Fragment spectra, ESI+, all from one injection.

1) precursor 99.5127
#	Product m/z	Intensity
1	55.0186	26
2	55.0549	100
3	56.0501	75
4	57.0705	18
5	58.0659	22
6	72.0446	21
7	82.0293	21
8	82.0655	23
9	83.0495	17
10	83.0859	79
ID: Not annotated. tR 512 s.

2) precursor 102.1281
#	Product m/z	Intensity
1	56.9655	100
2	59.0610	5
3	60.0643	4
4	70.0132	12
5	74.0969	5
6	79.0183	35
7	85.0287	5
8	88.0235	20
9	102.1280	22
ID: Ion formula C6H16N+; adduct and structure open. This scan alone may not settle the call. Much of the strong signal is not assigned to this ion. tR 512 s.

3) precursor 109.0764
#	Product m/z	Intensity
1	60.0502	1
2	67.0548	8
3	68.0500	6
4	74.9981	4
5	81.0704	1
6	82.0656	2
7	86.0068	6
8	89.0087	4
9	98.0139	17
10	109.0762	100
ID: Ion formula C6H9N2+; adduct and structure open. tR 514 s.

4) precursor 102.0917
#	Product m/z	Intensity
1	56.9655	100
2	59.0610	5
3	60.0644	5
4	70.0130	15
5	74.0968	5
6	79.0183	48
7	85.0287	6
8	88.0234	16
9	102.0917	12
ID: Ion formula probably C5H12NO+. Possibly formed in the source. Much of the strong signal is not assigned to this ion. tR 514 s.

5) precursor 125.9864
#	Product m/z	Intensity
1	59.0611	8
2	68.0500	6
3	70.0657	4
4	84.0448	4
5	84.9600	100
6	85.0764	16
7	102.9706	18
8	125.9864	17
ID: Reads as inorganic or metal-containing ion. This scan alone may not settle the call. (p = 0.76). tR 515 s.

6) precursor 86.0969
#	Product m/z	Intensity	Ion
1	52.9784	2
2	57.0581	3
3	58.0658	16	C3H8N+ (C2H4 lost)
4	69.0341	5
5	69.0705	16	C5H9+ (NH3 lost)
6	86.0968	100	C5H12N+ (precursor)
ID: Likely formula C5H11N ([M+H]+, ion C5H12N+). (p = 0.89). tR 515 s.
Ranked candidates for C5H11N [M+H]+: 40% Piperidine, C1CCNCC1 | 10% 3-methylbutan-1-imine, CC(C)CC=N | 4% 2-methylbutan-1-imine, CCC(C)C=N | 46% none of these

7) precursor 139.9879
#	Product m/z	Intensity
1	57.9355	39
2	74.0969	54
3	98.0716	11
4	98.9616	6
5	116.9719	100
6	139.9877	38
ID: Reads as inorganic or metal-containing ion. This scan alone may not settle the call. (p = 0.78). tR 516 s.

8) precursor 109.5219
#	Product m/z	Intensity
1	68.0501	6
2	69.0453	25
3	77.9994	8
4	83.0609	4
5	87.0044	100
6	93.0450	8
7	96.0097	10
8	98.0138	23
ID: Not annotated. tR 517 s.

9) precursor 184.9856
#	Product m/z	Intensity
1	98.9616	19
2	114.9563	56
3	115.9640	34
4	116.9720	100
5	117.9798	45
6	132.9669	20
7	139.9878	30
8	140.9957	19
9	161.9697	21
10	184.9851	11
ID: Reads as inorganic or metal-containing ion. (p = 0.80). tR 517 s.

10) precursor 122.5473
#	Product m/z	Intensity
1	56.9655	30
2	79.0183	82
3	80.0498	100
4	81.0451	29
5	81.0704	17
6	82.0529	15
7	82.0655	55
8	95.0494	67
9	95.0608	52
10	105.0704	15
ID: Unknown. tR 521 s.

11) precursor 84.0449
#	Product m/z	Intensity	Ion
1	52.9777	1
2	56.0501	19	C3H6N+ (CO lost)
3	57.0535	3
4	67.0545	2
5	84.0448	100	C4H6NO+ (precursor)
ID: Ion formula C4H6NO+; adduct and structure open. This scan alone may not settle the call. (p = 0.98). tR 521 s.

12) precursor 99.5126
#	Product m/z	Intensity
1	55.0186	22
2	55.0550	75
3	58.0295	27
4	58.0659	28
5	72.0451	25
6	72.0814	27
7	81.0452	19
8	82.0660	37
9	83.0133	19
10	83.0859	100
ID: Unknown. tR 523 s.

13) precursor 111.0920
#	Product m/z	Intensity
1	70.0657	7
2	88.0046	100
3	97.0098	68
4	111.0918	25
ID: Ion formula C6H11N2+; adduct and structure open. This scan alone may not settle the call. Much of the strong signal is not assigned to this ion. tR 525 s.

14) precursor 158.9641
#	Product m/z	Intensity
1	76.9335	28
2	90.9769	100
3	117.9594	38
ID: Reads as inorganic or metal-containing ion. (p = 0.80). tR 525 s.

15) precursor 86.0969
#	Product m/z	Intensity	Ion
1	58.0658	15	C3H8N+ (C2H4 lost)
2	68.0502	2
3	69.0339	4
4	69.0705	17	C5H9+ (NH3 lost)
5	71.0735	2
6	86.0968	100	C5H12N+ (precursor)
ID: Likely formula C5H11N ([M+H]+, ion C5H12N+). (p = 0.89). tR 526 s.
Ranked candidates for C5H11N [M+H]+: 40% Piperidine, C1CCNCC1 | 10% 3-methylbutan-1-imine, CC(C)CC=N | 4% 2-methylbutan-1-imine, CCC(C)C=N | 46% none of these

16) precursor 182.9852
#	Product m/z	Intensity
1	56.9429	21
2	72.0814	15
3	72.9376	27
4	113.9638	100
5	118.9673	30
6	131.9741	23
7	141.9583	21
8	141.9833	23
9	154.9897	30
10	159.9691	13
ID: Reads as inorganic or metal-containing ion. (p = 0.80). tR 529 s.

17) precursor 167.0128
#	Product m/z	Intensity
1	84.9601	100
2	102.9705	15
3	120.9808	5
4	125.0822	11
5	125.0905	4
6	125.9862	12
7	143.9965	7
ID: Reads as inorganic or metal-containing ion. (p = 0.80). tR 531 s.

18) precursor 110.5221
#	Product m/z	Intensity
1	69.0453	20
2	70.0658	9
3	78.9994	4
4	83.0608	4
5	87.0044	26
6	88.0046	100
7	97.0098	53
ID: Unassigned. tR 533 s.

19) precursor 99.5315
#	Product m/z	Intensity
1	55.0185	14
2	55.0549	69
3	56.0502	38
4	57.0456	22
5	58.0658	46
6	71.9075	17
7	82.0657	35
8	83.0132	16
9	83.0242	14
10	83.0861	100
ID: No confident match or formula. tR 533 s.

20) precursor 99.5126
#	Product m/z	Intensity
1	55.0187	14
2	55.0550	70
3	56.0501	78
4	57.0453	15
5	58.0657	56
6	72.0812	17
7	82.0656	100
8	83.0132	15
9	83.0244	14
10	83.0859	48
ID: No confident match or formula. tR 534 s.

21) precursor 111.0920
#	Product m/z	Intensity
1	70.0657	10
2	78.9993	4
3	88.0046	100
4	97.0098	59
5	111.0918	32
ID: Ion formula C6H11N2+; adduct and structure open. This scan alone may not settle the call. Much of the strong signal is not assigned to this ion. tR 536 s.

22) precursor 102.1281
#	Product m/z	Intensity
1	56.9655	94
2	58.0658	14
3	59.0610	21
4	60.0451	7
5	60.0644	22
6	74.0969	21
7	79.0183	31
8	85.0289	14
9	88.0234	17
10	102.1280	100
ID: Ion formula probably C6H16N+. Much of the strong signal is not assigned to this ion. tR 536 s.

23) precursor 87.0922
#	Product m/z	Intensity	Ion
1	59.0609	12	C2H7N2+ (C2H4 lost)
2	70.0657	62	C4H8N+ (NH3 lost)
3	87.0921	100	C4H11N2+ (precursor)
ID: Likely formula C4H10N2 ([M+H]+, ion C4H11N2+). (p = 0.82). tR 537 s.

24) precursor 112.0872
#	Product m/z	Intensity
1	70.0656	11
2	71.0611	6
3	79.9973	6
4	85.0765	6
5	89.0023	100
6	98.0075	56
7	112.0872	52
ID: Likely formula C5H9N3 ([M+H]+, ion C5H10N3+). Much of the strong signal is not assigned to this ion. tR 538 s.

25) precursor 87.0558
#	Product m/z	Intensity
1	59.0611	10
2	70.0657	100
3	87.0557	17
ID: Ion formula C3H7N2O+; adduct and structure open. This scan alone may not settle the call. tR 538 s.

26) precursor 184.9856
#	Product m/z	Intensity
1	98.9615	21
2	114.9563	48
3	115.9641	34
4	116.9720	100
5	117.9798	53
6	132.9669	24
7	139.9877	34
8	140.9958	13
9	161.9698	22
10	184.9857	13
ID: Reads as inorganic or metal-containing ion. (p = 0.80). tR 539 s.

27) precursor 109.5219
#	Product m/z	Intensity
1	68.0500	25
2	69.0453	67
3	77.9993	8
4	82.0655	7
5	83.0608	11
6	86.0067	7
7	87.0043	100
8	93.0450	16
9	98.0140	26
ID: No confident match or formula. tR 539 s.

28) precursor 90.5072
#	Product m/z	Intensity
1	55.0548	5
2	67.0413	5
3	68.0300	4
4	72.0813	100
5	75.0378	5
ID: Unknown. tR 540 s.

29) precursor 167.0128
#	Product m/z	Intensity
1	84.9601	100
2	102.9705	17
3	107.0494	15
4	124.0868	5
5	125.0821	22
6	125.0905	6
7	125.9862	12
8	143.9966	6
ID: Reads as inorganic or metal-containing ion. (p = 0.80). tR 541 s.

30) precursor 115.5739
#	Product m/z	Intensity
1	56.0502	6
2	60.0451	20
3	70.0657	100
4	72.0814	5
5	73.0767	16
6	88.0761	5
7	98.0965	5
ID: No confident match or formula. tR 542 s.

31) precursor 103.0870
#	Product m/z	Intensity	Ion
1	56.9656	9
2	59.0611	100	C2H7N2+ (C2H4O lost)
3	60.0451	79	C2H6NO+ (C2H5N lost)
4	61.0402	11
5	88.8951	7
6	103.0871	10	C4H11N2O+ (precursor)
ID: Likely formula C4H10N2O ([M+H]+, ion C4H11N2O+). (p = 0.89). tR 542 s.
Ranked candidates for C4H10N2O [M+H]+: 9% 2,5-dimethyl-1,3,4-oxadiazolidine, CC1NNC(C)O1 | 3% 3,5-dimethyl-1,2,4-oxadiazolidine, CC1NOC(C)N1 | 88% none of these

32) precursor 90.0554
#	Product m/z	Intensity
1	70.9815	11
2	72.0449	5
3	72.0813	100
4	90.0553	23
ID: Ion formula C3H8NO2+; adduct and structure open. This scan alone may not settle the call. Much of the strong signal is not assigned to this ion. tR 542 s.

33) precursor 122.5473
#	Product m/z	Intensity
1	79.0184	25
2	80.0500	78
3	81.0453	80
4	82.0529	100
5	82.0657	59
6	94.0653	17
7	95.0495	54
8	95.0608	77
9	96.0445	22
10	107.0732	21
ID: Not annotated. tR 543 s.

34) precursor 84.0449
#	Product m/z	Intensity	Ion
1	56.0502	41	C3H6N+ (CO lost)
2	57.0535	40
3	84.0449	100	C4H6NO+ (precursor)
ID: Likely formula C4H5NO ([M+H]+, ion C4H6NO+). This scan alone may not settle the call. (p = 0.72). tR 544 s.

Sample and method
Acquired on: Q Exactive Plus
Material: backyard soil
Setting: city: Oklahoma City
Method: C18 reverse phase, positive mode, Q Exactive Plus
State: OK
Extract: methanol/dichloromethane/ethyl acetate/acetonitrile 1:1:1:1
Data set: Universtiy of Oklahoma USA soils 2019
